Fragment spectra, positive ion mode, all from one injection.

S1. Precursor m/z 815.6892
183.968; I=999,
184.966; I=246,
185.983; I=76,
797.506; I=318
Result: Tentative composition C47H94N2O6P+. What was isolated is the M+2 isotope of that ion. RT = 23.4 min

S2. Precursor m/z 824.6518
184.039; I=999 C11H6NO2+,
502.329; I=10,
538.396; I=19,
640.579; I=12,
641.562; I=13,
683.546; I=16,
763.545; I=24,
764.553; I=196,
765.527; I=151
Result: C48H91NO7P+; most likely C48H90NO7P as [M+H]+. No structure assigned. (p = 0.74). RT = 22.9 min

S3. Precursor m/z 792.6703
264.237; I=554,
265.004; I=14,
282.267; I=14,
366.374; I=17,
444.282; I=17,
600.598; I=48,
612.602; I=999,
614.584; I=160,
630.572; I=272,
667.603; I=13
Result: Tentative composition C48H90NO7+. RT = 23.4 min

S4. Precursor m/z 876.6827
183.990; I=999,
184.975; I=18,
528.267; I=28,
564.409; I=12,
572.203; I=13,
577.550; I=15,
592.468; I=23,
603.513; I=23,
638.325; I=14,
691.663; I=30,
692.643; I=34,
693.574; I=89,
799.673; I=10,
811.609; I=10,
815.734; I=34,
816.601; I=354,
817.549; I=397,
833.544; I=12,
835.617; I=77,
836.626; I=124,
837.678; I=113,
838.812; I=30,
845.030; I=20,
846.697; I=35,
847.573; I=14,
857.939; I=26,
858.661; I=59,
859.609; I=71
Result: Tentative composition C52H95NO7P+. This scan alone may not settle the call. RT = 23.4 min

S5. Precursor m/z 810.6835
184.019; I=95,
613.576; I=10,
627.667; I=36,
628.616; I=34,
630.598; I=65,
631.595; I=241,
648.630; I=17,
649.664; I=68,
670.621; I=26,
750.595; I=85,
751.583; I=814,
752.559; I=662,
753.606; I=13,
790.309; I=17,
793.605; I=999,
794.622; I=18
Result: Tentative composition C48H92NO8+. This scan alone may not settle the call. Some main peaks are unassigned, so the spectrum may be mixed. RT = 23.5 min

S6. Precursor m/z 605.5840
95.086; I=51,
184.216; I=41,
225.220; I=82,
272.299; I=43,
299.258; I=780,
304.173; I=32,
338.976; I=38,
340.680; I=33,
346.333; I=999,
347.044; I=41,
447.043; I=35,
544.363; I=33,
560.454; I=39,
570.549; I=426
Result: Losses from the precursor: H2O + NH3 to 570.549. By mass alone: 95.086 C7H11+. RT = 22.6 min

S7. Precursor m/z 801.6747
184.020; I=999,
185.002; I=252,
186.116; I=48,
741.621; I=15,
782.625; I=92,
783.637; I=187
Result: Tentative composition C46H92N2O6P+. What was isolated is the M+2 isotope of that ion. RT = 22.6 min

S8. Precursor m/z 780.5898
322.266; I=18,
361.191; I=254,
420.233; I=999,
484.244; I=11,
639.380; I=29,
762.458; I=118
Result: The ion is C45H83NO7P+. This scan alone may not settle the call. RT = 23.0 min

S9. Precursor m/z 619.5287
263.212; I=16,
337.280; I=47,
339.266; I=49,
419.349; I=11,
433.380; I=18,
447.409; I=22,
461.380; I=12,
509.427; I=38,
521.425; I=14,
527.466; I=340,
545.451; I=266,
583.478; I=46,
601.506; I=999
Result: Tentative composition C39H71O5+. Some main peaks are unassigned, so the spectrum may be mixed. RT = 22.4 min

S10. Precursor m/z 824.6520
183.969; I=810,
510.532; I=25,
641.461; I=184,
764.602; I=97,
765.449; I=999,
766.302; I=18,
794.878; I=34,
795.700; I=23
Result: Tentative composition C48H91NO7P+. Some main peaks are unassigned, so the spectrum may be mixed. RT = 22.7 min

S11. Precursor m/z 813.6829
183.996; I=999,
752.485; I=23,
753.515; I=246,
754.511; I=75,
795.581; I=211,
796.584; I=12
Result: Tentative composition C47H94N2O6P+. RT = 23.6 min

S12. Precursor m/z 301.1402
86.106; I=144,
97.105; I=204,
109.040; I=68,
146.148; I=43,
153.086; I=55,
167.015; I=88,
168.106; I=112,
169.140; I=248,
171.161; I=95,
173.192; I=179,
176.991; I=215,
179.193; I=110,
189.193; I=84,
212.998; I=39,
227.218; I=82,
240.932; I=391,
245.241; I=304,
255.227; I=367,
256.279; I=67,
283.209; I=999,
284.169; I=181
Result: The ion is C16H22NaO4+. This ion alone may not settle the call. RT = 23.7 min

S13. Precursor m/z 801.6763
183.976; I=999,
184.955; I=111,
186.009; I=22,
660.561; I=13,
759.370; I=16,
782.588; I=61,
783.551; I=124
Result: Tentative composition C46H92N2O6P+. What was isolated is the M+2 isotope of that ion. RT = 23.0 min

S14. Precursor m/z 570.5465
93.070; I=28 C7H9+,
95.085; I=224 C7H11+,
96.092; I=28,
97.101; I=62 C7H13+,
107.086; I=28 C8H11+,
109.101; I=137 C8H13+,
110.108; I=16,
111.080; I=14 C7H11O+,
111.117; I=32 C8H15+,
114.132; I=12,
121.101; I=102 C9H13+,
123.117; I=76 C9H15+,
125.133; I=16 C9H17+,
135.117; I=100 C10H15+,
137.133; I=35 C10H17+,
139.112; I=16 C9H15O+,
149.133; I=49 C11H17+,
151.148; I=20 C11H19+,
153.128; I=12 C10H17O+,
158.192; I=16,
163.148; I=17 C12H19+,
172.208; I=18,
207.211; I=21 C15H27+,
225.221; I=150 C15H29O+,
254.286; I=68,
272.297; I=143,
299.258; I=21 C18H35O3+,
570.548; I=999 precursor
Result: Tentative composition C35H72NO4+. This scan alone may not settle the call. (p = 0.68). RT = 22.6 min

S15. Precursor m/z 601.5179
93.070; I=36 C7H9+,
95.085; I=177 C7H11+,
97.101; I=59 C7H13+,
107.086; I=38 C8H11+,
109.101; I=131 C8H13+,
111.117; I=29 C8H15+,
121.101; I=95 C9H13+,
123.117; I=82 C9H15+,
133.101; I=31 C10H13+,
135.117; I=94 C10H15+,
137.133; I=51 C10H17+,
147.117; I=27 C11H15+,
149.133; I=60 C11H17+,
151.148; I=34 C11H19+,
161.133; I=29 C12H17+,
163.148; I=41 C12H19+,
165.164; I=21 C12H21+,
175.148; I=29 C13H19+,
189.164; I=17 C14H21+,
245.227; I=37 C18H29+,
247.242; I=34 C18H31+,
263.237; I=123 C18H31O+,
265.253; I=60 C18H33O+,
339.290; I=18 C21H39O3+,
509.473; I=26 C36H61O+,
527.483; I=83 C36H63O2+,
545.494; I=148 C36H65O3+,
601.520; I=999 precursor
Result: Tentative composition C39H69O4+. (p = 0.85). RT = 22.4 min

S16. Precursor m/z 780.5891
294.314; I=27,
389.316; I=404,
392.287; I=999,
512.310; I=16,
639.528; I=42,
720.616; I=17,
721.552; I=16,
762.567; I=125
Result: Tentative composition C45H83NO7P+. This scan alone may not settle the call. RT = 22.7 min

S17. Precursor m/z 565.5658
281.296; I=215 C18H37N2+,
282.280; I=977 C18H36NO+,
299.306; I=344 C18H39N2O+,
309.327; I=226 C20H41N2+,
310.311; I=999 C20H40NO+,
327.337; I=333 C20H43N2O+,
565.568; I=20 precursor
Result: [M+H]+ of C36H72N2O2; probably N-[2-(hexadecanoylamino)ethyl]octadecanamide, CCCCCCCCCCCCCCCCCC(=O)NCCNC(=O)CCCCCCCCCCCCCCC or a near isomer. (p = 0.73). RT = 22.8 min.
Ranked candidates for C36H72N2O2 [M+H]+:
N-[2-(hexadecanoylamino)ethyl]octadecanamide, CCCCCCCCCCCCCCCCCC(=O)NCCNC(=O)CCCCCCCCCCCCCCC (0.73)
not listed (0.27)

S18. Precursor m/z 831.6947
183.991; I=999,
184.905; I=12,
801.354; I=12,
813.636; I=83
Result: Tentative composition C47H96N2O7P+. This scan alone may not settle the call. RT = 22.5 min

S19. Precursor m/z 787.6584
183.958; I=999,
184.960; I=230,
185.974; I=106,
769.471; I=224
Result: Tentative composition C45H90N2O6P+. What was isolated is the M+2 isotope of that ion. RT = 22.2 min

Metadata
Sample origin: Homo sapiens
MS platform: LTQ Velos ETD
Study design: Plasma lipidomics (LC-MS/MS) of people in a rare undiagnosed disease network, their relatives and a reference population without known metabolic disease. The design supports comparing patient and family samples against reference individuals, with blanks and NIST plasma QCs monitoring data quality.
Method: LC-MS/MS lipidomics positive mode
Material: blood plasma
Clinical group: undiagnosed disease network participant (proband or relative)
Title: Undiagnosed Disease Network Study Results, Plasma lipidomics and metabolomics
